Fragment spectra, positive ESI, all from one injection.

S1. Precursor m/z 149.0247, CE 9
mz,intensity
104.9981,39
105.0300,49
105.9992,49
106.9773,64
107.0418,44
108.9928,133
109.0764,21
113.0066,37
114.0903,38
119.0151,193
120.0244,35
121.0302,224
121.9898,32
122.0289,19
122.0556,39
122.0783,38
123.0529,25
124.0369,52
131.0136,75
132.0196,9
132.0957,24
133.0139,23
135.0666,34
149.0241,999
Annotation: Precursor loses H2O to 131.0136, CO to 121.0302, CH2O to 119.0151, C3H6 to 106.9773. It comes off at 14.2 min.

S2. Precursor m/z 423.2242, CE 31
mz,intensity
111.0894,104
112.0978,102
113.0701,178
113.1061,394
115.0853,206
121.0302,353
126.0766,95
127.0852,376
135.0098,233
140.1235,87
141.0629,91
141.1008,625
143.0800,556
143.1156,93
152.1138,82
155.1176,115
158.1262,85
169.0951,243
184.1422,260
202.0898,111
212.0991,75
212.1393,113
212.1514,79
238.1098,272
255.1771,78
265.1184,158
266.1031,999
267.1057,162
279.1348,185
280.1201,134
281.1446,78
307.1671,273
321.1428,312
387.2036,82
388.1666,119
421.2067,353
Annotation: By mass alone: 143.0800 C6H11N2O2+, 141.1008 C7H13N2O+, 127.0852 C6H11N2O+, 115.0853 C5H11N2O+, 113.1061 C6H13N2+, 113.0701 C5H9N2O+. It comes off at 14.2 min.

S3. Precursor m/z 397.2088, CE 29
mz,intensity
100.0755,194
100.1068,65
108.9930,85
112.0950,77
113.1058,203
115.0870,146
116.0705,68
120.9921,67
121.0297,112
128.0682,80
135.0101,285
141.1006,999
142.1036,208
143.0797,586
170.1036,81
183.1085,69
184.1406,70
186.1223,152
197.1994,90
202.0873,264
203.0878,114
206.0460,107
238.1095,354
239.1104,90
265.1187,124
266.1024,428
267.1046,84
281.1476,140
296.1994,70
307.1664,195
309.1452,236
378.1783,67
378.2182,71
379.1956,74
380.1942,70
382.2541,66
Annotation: By mass alone: 141.1006 C7H13N2O+. It comes off at 14.2 min.

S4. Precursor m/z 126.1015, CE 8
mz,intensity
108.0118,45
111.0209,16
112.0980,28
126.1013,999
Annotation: Best ion formula, uncertain: C6H12N3+. It comes off at 14.2 min.

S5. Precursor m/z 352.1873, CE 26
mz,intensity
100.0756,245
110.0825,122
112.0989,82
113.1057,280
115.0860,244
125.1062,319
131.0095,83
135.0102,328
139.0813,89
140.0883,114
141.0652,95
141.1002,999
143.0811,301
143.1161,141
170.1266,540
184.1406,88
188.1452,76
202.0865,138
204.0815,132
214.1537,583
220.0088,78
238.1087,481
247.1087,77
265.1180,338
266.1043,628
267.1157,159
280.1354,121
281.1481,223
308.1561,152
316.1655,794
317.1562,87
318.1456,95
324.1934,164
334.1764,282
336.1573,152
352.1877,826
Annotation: Precursor loses H2O to 334.1764, CO to 324.1934, 2 H2O to 316.1655. By mass alone: 125.1062 C7H13N2+, 115.0860 C5H11N2O+. It comes off at 14.2 min.

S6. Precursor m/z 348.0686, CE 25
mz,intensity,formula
136.0607,999,C5H6N5+
Annotation: Likely adenosine 5'-monophosphate, Nc1ncnc2c1ncn2C1OC(COP(=O)(O)O)C(O)C1O or a close isomer (C10H14N5O7P, [M+H]+). It comes off at 14.2 min.
Possible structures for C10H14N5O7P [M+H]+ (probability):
adenosine 5'-monophosphate, Nc1ncnc2c1ncn2C1OC(COP(=O)(O)O)C(O)C1O: 0.29
3'-AMP, Nc1ncnc2c1ncn2C1OC(CO)C(OP(=O)(O)O)C1O: 0.05
2'-Adenylic acid, Nc1ncnc2c1ncn2C1OC(CO)C(O)C1OP(=O)(O)O: 0.04
not listed: 0.62

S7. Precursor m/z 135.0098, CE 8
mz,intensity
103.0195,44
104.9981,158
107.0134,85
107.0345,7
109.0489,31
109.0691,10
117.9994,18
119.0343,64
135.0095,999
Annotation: Unknown. It comes off at 14.2 min.

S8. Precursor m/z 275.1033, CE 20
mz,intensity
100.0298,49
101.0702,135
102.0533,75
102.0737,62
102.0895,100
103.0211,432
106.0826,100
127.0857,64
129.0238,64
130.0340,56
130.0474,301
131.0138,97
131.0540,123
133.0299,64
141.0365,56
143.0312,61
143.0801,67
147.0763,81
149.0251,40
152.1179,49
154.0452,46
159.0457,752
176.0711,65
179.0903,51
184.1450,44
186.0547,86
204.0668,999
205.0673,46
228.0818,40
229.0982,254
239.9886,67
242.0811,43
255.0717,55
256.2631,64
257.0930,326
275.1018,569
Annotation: Precursor loses H2O to 257.0930, CH2O2 to 229.0982. By mass alone: 143.0801 C6H11N2O2+, 127.0857 C6H11N2O+, 101.0702 C4H9N2O+. It comes off at 14.2 min.

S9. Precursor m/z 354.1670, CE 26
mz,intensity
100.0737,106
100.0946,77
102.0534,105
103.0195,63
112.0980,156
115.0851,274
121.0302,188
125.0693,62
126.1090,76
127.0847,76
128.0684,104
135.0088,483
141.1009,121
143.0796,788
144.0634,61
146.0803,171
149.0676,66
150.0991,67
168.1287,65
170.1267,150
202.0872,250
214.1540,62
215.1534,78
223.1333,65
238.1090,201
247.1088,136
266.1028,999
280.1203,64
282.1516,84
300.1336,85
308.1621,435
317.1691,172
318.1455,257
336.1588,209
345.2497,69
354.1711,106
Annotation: Precursor loses 2 H2O to 318.1455, CH2O2 to 308.1621. By mass alone: 146.0803 C6H12NO3+, 141.1009 C7H13N2O+. It comes off at 14.2 min.

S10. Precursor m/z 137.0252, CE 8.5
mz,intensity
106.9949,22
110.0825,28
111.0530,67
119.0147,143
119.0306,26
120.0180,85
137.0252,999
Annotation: Best ion formula, uncertain: C4H9O3S+. It comes off at 14.2 min.

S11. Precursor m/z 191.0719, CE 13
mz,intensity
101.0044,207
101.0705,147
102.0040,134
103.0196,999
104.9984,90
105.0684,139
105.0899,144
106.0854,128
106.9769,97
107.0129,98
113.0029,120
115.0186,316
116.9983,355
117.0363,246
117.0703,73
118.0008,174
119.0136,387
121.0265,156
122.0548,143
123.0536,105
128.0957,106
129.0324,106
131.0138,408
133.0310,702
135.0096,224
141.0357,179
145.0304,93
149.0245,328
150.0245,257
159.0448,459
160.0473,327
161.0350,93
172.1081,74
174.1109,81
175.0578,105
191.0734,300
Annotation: Precursor loses CH4O to 159.0448, C3H6 to 149.0245, C4H8 to 135.0096. By mass alone: 105.0899 C5H13O2+. It comes off at 14.2 min.

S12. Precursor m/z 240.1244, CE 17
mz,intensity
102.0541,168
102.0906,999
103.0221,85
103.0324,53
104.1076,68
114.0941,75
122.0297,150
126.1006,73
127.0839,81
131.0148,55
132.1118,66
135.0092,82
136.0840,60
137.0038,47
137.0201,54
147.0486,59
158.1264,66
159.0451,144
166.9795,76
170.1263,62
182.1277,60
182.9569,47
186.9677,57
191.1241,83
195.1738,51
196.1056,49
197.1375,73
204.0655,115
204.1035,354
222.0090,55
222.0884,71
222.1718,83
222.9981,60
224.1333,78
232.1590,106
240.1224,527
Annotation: Precursor loses 2 H2O to 204.1035. By mass alone: 102.0906 C5H12NO+. It comes off at 14.3 min.

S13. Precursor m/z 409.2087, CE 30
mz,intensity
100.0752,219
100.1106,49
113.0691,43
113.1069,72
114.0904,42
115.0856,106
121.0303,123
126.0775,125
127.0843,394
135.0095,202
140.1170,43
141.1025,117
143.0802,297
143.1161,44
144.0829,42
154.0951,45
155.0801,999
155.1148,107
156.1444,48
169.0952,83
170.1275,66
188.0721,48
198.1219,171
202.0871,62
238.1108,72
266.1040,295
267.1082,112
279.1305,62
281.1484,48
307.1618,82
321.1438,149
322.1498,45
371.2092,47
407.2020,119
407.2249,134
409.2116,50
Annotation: By mass alone: 170.1275 C8H16N3O+, 155.0801 C7H11N2O2+, 143.0802 C6H11N2O2+, 115.0856 C5H11N2O+, 113.1069 C6H13N2+, 100.0752 C5H10NO+. It comes off at 14.3 min.

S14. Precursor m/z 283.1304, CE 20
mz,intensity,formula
100.0748,469,C5H10NO+
101.0705,281,C4H9N2O+
102.0533,183,C4H8NO2+
117.1008,94,C5H13N2O+
118.0843,99,C5H12NO2+
121.0306,177,C4H9O2S+
123.0073,74,
127.0849,195,C6H11N2O+
128.0713,102,
129.0982,101,
135.0083,417,
143.0802,49,C6H11N2O2+
145.0955,221,C6H13N2O2+
146.0807,84,C6H12NO3+
147.0476,73,
154.1341,103,
159.0476,67,
174.0554,64,
176.0746,342,
180.0297,70,
202.0866,174,
203.0875,49,
206.0410,88,
212.0897,147,
219.1121,92,
229.0986,106,C10H17N2O2S+ (loss of 3 H2O)
230.0796,40,
238.1066,222,
239.1052,111,
240.1074,59,
245.1251,68,
247.1082,999,C10H19N2O3S+ (loss of 2 H2O)
255.1267,49,
265.1163,84,
266.1034,426,C10H20NO5S+ (loss of NH3)
283.1290,143,C10H23N2O5S+ precursor
Annotation: Ion C10H23N2O5S+, likely [M+H]+ of C10H22N2O5S; structure open. It comes off at 14.3 min.

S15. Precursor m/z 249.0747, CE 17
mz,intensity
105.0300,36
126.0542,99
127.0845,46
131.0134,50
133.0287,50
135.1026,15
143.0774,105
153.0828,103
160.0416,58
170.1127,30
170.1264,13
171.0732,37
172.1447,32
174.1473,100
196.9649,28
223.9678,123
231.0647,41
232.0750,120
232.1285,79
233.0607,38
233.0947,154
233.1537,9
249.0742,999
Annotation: Precursor loses H2O to 231.0647. By mass alone: 126.0542 C6H8NO2+. It comes off at 14.3 min.

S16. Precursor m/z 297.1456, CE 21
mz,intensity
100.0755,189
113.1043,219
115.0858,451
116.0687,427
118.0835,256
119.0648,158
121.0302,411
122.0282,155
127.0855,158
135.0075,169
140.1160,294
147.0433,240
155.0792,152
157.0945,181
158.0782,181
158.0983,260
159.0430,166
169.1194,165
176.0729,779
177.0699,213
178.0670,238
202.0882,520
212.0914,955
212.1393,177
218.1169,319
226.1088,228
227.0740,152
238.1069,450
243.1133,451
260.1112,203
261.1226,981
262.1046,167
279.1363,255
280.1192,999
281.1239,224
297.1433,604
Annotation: Precursor loses NH3 to 280.1192, 3 H2O to 243.1133. By mass alone: 127.0855 C6H11N2O+, 115.0858 C5H11N2O+. It comes off at 14.3 min.

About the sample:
Sample origin: Homo sapiens
Mass spectrometer: Agilent 6550 QTOF
Method: HILIC positive mode
Material: follicular fluid
Sample: sample source: Follicular fluid; fertility status: Control
Study: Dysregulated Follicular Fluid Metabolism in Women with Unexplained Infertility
